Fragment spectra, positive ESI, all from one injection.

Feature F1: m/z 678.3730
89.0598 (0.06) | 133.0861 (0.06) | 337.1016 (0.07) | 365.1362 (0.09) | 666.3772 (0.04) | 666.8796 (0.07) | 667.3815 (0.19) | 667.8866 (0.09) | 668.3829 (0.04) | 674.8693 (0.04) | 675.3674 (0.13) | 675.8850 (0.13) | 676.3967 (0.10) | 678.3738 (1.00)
By mass alone: 133.0861 C6H13O3+, 89.0598 C4H9O2+. Eluted at 197 s.

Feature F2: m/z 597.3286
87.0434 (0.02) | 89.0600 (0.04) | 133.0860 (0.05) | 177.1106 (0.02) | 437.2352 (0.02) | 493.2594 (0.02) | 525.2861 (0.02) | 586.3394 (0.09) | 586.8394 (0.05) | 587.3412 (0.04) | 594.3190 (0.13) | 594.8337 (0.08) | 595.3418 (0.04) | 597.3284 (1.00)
By mass alone: 133.0860 C6H13O3+, 89.0600 C4H9O2+, 87.0434 C4H7O2+. Eluted at 197 s.

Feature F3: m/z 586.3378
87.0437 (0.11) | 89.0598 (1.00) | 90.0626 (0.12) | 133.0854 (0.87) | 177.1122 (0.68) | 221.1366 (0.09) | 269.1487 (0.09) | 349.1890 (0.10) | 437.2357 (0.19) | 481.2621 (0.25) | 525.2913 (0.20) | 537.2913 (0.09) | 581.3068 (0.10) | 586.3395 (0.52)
By mass alone: 89.0598 C4H9O2+, 87.0437 C4H7O2+. Eluted at 198 s.

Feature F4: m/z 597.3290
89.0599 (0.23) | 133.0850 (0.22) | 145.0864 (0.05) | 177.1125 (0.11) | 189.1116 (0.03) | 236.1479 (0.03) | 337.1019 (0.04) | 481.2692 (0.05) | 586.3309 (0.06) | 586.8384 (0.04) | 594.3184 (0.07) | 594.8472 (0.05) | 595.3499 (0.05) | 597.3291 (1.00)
By mass alone: 145.0864 C7H13O3+, 89.0599 C4H9O2+. Eluted at 199 s.

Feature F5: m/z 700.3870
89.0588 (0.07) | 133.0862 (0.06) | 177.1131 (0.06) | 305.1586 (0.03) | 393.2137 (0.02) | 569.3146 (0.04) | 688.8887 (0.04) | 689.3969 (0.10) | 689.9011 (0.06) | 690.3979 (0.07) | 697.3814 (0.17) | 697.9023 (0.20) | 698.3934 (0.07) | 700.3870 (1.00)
By mass alone: 133.0862 C6H13O3+, 89.0588 C4H9O2+. Eluted at 200 s.

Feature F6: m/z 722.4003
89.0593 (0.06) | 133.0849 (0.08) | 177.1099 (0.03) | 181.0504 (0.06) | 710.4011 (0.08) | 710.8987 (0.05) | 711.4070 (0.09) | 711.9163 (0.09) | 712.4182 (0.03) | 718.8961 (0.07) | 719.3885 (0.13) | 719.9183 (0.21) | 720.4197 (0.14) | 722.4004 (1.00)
By mass alone: 89.0593 C4H9O2+. Eluted at 202 s.

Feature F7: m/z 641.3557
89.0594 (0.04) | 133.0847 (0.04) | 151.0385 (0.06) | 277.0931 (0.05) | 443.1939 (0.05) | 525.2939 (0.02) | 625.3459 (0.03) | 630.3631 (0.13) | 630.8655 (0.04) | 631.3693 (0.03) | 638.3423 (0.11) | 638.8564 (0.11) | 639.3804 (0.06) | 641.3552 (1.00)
Tentative composition C34H49N4O8+. Another ion of the same compound would help confirm this. Eluted at 202 s.

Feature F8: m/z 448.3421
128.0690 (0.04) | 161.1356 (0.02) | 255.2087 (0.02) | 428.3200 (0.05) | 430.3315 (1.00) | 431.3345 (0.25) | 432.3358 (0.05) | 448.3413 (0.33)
Ion formula C27H46NO4+; adduct and structure open. A better scan would help confirm this. (p = 0.96). Eluted at 206 s.
Peak formulas, by exact mass: m/z 430.3315 C27H44NO3+ (H2O lost) | m/z 448.3413 C27H46NO4+ precursor

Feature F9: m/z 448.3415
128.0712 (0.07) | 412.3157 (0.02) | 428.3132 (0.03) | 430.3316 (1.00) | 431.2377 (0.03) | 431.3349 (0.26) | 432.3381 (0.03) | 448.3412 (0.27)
Ion formula C27H46NO4+; adduct and structure open. A better scan would help confirm this. (p = 0.93). Eluted at 207 s.
Peak formulas, by exact mass: m/z 128.0712 C6H10NO2+ | m/z 430.3316 C27H44NO3+ (H2O lost) | m/z 448.3412 C27H46NO4+ precursor

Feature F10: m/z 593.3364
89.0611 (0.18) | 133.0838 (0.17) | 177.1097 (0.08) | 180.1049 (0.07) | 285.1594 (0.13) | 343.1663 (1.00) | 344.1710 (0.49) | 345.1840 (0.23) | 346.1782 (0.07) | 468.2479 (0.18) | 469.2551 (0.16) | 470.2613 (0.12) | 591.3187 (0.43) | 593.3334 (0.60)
Likely formula C33H44N4O6 ([M+H]+, ion C33H45N4O6+). Likely class: Tetrapyrroles and derivatives. (p = 0.83). Eluted at 207 s.
Structure candidates for C33H44N4O6 [M+H]+, most likely first: CCC1=C(C)C(=O)NC1CC1=NC(=Cc2[nH]c(CC3NC(=O)C(CC)C3C)c(C)c2CCC(=O)O)C(CCC(=O)O)=C1C (in silico), p=0.12 | CCC=C(C)C(Cc1[nH]c(C=C2N=C(CC3NC(=O)C(C)=C3CC)C(C)=C2CCC(=O)O)c(CCC(=O)O)c1C)NC=O, p=0.04 | none of these, p=0.84
Peak formulas, by exact mass: m/z 285.1594 C17H21N2O2+ | m/z 343.1663 C19H23N2O4+ | m/z 345.1840 C24H25O2+ | m/z 468.2479 C26H34N3O5+ | m/z 469.2551 C28H37O6+ | m/z 593.3334 C33H45N4O6+ precursor

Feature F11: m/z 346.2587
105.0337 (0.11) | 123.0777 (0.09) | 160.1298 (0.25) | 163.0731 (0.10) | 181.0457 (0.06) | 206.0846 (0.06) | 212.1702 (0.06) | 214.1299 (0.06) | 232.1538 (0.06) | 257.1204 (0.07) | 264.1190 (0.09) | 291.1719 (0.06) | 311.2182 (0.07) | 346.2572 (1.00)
Tentative composition C18H36NO5+. A better scan would help confirm this. Eluted at 207 s.

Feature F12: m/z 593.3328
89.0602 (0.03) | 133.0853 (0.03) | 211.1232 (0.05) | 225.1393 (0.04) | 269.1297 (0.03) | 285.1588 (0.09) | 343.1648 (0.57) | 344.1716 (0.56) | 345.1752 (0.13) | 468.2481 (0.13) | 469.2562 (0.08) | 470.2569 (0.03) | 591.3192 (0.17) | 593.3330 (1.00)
Likely formula C33H44N4O6 ([M+H]+, ion C33H45N4O6+). Likely class: Tetrapyrroles and derivatives. (p = 0.85). Eluted at 208 s.
Structure candidates for C33H44N4O6 [M+H]+, most likely first: CCC1=C(C)C(=O)NC1CC1=NC(=Cc2[nH]c(CC3NC(=O)C(CC)C3C)c(C)c2CCC(=O)O)C(CCC(=O)O)=C1C (in silico), p=0.12 | CCC=C(C)C(Cc1[nH]c(C=C2N=C(CC3NC(=O)C(C)=C3CC)C(C)=C2CCC(=O)O)c(CCC(=O)O)c1C)NC=O, p=0.04 | none of these, p=0.84
Peak formulas, by exact mass: m/z 211.1232 C14H15N2+ | m/z 225.1393 C15H17N2+ | m/z 285.1588 C17H21N2O2+ | m/z 343.1648 C19H23N2O4+ | m/z 344.1716 C19H24N2O4+• | m/z 468.2481 C26H34N3O5+ | m/z 469.2562 C28H37O6+ | m/z 593.3330 C33H45N4O6+ precursor

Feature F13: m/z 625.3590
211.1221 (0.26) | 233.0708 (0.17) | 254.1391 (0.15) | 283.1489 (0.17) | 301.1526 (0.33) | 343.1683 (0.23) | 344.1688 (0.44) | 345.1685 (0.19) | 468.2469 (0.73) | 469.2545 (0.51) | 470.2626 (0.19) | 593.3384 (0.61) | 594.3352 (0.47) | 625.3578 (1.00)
Likely formula C34H48N4O7 ([M+H]+, ion C34H49N4O7+). Likely class: Tetrapyrroles and derivatives. A better scan would help confirm this. (p = 0.88). Eluted at 208 s.
Peak formulas, by exact mass: m/z 211.1221 C14H15N2+ | m/z 233.0708 C15H9N2O+ | m/z 254.1391 C13H20NO4+ | m/z 301.1526 C17H21N2O3+ | m/z 343.1683 C24H23O2+ | m/z 344.1688 C16H26NO7+ | m/z 468.2469 C26H34N3O5+ | m/z 469.2545 C26H35N3O5+• | m/z 470.2626 C26H36N3O5+ | m/z 625.3578 C34H49N4O7+ precursor

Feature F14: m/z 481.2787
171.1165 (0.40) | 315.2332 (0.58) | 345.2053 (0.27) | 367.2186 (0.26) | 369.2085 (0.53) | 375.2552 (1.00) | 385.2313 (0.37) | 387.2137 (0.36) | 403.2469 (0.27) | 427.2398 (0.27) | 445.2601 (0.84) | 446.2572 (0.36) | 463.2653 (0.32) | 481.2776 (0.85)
Tentative composition C26H41O8+. A better scan would help confirm this. Eluted at 210 s.

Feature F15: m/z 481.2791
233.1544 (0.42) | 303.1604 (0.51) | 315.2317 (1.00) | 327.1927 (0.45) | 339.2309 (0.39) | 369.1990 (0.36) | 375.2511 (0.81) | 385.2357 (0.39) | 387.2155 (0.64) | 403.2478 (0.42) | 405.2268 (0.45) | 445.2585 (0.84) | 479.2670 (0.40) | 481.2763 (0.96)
Likely formula C26H40O8 ([M+H]+, ion C26H41O8+). (p = 0.75). Eluted at 210 s.
Peak formulas, by exact mass: m/z 233.1544 C15H21O2+ | m/z 303.1604 C18H23O4+ | m/z 315.2317 C21H31O2+ | m/z 339.2309 C23H31O2+ | m/z 375.2511 C23H35O4+ | m/z 385.2357 C24H33O4+ (C2H8O4 lost) | m/z 387.2155 C23H31O5+ (C3H10O3 lost) | m/z 403.2478 C24H35O5+ (C2H6O3 lost) | m/z 405.2268 C23H33O6+ (C3H8O2 lost) | m/z 445.2585 C26H37O6+ (2 H2O lost) | m/z 481.2763 C26H41O8+ precursor

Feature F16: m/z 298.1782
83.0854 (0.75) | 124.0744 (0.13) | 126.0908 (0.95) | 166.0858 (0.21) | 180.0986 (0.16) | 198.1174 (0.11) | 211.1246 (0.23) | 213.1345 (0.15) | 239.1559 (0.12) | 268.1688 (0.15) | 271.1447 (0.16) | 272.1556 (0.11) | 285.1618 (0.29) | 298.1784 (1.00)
Tentative composition C19H24NO2+. A better scan would help confirm this. (p = 0.77). Eluted at 211 s.
Peak formulas, by exact mass: m/z 83.0854 C6H11+ | m/z 126.0908 C7H12NO+ | m/z 166.0858 C9H12NO2+ | m/z 268.1688 C18H22NO+ (CH2O lost) | m/z 298.1784 C19H24NO2+ precursor

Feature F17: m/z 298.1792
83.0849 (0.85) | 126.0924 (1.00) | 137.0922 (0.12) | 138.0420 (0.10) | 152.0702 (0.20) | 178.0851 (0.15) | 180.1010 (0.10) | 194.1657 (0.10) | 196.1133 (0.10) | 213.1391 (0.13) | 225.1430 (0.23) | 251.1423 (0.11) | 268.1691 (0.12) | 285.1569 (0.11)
Tentative composition C17H25NNaO2+. A better scan would help confirm this. Eluted at 212 s.

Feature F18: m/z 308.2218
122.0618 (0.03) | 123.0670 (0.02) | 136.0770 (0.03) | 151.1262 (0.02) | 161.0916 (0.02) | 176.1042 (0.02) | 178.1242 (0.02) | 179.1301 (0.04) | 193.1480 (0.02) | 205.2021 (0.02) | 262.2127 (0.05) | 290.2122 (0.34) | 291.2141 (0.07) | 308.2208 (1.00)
Likely formula C18H29NO3 ([M+H]+, ion C18H30NO3+). A better scan would help confirm this. (p = 0.76). Eluted at 213 s.
Structure candidates for C18H29NO3 [M+H]+, most likely first: O=C(O)CC1(CN2CC3(CCCCC3)CC2=O)CCCCC1, p=0.34 | none of these, p=0.66
Peak formulas, by exact mass: m/z 179.1301 C11H17NO+• | m/z 290.2122 C18H28NO2+ (H2O lost) | m/z 308.2208 C18H30NO3+ precursor

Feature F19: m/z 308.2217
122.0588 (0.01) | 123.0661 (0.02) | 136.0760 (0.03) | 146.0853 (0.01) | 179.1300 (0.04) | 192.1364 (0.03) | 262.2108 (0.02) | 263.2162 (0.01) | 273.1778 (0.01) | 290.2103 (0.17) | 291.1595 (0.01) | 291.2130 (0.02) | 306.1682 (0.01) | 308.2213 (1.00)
Likely formula C18H29NO3 ([M+H]+, ion C18H30NO3+). A better scan would help confirm this. (p = 0.76). Eluted at 214 s.
Structure candidates for C18H29NO3 [M+H]+, most likely first: O=C(O)CC1(CN2CC3(CCCCC3)CC2=O)CCCCC1, p=0.34 | none of these, p=0.66
Peak formulas, by exact mass: m/z 136.0760 C8H10NO+ | m/z 179.1300 C11H17NO+• | m/z 290.2103 C18H28NO2+ (H2O lost) | m/z 308.2213 C18H30NO3+ precursor

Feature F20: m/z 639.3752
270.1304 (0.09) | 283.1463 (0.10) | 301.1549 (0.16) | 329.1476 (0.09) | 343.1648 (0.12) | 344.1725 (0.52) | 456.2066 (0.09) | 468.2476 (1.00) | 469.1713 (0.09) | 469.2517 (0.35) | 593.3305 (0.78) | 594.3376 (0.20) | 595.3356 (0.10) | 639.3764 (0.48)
Likely formula C35H50N4O7 ([M+H]+, ion C35H51N4O7+). Likely class: Tetrapyrroles and derivatives. (p = 0.88). Eluted at 218 s.
Peak formulas, by exact mass: m/z 270.1304 C8H20N3O7+ | m/z 283.1463 C22H19+ | m/z 301.1549 C17H21N2O3+ | m/z 329.1476 C18H21N2O4+ | m/z 343.1648 C19H23N2O4+ | m/z 344.1725 C19H24N2O4+• | m/z 468.2476 C26H34N3O5+ | m/z 469.1713 C23H25N4O7+ | m/z 593.3305 C33H45N4O6+ (C2H6O lost) | m/z 594.3376 C33H46N4O6+• | m/z 639.3764 C35H51N4O7+ precursor

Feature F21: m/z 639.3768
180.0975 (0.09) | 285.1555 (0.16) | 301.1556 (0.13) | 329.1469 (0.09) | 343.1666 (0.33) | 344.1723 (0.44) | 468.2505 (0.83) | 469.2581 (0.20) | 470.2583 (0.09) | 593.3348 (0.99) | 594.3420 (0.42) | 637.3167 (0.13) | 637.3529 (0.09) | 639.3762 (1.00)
Likely formula C35H50N4O7 ([M+H]+, ion C35H51N4O7+). Likely class: Tetrapyrroles and derivatives. (p = 0.88). Eluted at 218 s.
Peak formulas, by exact mass: m/z 180.0975 C5H14N3O4+ | m/z 285.1555 C12H21N4O4+ | m/z 301.1556 C17H21N2O3+ | m/z 343.1666 C19H23N2O4+ | m/z 344.1723 C19H24N2O4+• | m/z 468.2505 C26H34N3O5+ | m/z 469.2581 C28H37O6+ | m/z 593.3348 C33H45N4O6+ (C2H6O lost) | m/z 639.3762 C35H51N4O7+ precursor

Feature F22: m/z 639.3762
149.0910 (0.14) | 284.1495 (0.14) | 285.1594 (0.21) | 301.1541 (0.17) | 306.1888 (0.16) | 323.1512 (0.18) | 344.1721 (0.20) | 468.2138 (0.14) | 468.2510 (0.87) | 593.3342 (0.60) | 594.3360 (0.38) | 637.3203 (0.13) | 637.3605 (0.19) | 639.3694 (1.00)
Mass differences fit C2H6O to 593.3342. By mass alone: 149.0910 C5H13N2O3+. Eluted at 220 s.

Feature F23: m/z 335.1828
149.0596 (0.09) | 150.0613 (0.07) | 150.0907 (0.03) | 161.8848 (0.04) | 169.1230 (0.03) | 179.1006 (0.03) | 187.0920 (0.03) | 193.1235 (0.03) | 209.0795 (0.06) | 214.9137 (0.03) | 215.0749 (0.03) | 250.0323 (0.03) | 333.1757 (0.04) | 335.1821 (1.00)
Tentative composition C17H28NaO5+. Another ion of the same compound would help confirm this. Eluted at 220 s.

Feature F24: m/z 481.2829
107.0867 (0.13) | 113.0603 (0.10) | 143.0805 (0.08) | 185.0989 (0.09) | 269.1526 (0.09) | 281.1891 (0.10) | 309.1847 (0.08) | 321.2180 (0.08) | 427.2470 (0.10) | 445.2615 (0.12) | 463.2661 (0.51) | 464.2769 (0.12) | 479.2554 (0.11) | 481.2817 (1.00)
Mass differences fit 2 H2O to 445.2615. By mass alone: 143.0805 C6H11N2O2+, 113.0603 C6H9O2+. Eluted at 221 s.

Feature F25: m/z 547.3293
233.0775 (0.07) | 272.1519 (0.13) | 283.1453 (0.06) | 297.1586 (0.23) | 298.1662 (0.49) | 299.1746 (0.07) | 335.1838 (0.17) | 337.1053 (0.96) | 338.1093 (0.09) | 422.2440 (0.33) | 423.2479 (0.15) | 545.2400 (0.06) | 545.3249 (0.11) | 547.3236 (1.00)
Tentative composition C32H43N4O4+. A better scan would help confirm this. (p = 0.60). Eluted at 222 s.
Peak formulas, by exact mass: m/z 272.1519 C16H20N2O2+• | m/z 283.1453 C17H19N2O2+ | m/z 297.1586 C18H21N2O2+ | m/z 298.1662 C18H22N2O2+• | m/z 299.1746 C18H23N2O2+ | m/z 335.1838 C17H25N3O4+• | m/z 337.1053 C18H15N3O4+• | m/z 422.2440 C25H32N3O3+ | m/z 547.3236 C32H43N4O4+ precursor

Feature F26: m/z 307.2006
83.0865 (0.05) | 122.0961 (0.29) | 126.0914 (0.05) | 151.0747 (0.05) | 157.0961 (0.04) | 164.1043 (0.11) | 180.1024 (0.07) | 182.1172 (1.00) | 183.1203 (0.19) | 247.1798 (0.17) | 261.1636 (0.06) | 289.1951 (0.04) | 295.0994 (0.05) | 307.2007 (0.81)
Likely formula C17H26N2O3 ([M+H]+, ion C17H27N2O3+). (p = 0.76). Eluted at 223 s.
Peak formulas, by exact mass: m/z 122.0961 C8H12N+ | m/z 126.0914 C7H12NO+ | m/z 151.0747 C9H11O2+ | m/z 157.0961 C7H13N2O2+ | m/z 180.1024 C10H14NO2+ | m/z 182.1172 C10H16NO2+ | m/z 247.1798 C15H23N2O+ (C2H4O2 lost) | m/z 307.2007 C17H27N2O3+ precursor

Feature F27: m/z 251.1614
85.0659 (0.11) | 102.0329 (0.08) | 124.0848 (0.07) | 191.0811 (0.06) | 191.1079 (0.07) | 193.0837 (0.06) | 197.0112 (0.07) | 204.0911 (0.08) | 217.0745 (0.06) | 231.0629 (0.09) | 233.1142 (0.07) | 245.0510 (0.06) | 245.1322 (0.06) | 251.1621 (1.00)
Tentative composition C13H24NaO3+. A better scan would help confirm this. Eluted at 224 s.

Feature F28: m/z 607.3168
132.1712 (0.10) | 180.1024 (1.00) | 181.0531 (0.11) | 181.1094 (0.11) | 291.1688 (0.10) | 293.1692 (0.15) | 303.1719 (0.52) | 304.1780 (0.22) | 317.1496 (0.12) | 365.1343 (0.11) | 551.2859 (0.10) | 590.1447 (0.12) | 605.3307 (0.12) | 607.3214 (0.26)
Not annotated. Eluted at 224 s.

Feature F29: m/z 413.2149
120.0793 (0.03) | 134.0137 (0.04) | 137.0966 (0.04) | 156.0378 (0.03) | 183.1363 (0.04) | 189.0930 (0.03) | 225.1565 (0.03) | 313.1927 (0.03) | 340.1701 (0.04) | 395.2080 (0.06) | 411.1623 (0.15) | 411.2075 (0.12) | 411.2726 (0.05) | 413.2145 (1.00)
By mass alone: 137.0966 C9H13O+. Eluted at 226 s.

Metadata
Organism: Homo sapiens
Acquired on: maXis
Study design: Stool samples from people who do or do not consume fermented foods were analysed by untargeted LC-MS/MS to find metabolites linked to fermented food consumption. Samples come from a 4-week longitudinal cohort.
Material: feces
Data set: Danone fermentation study
Tags: fecal, fermentation, fermented foods
MassIVE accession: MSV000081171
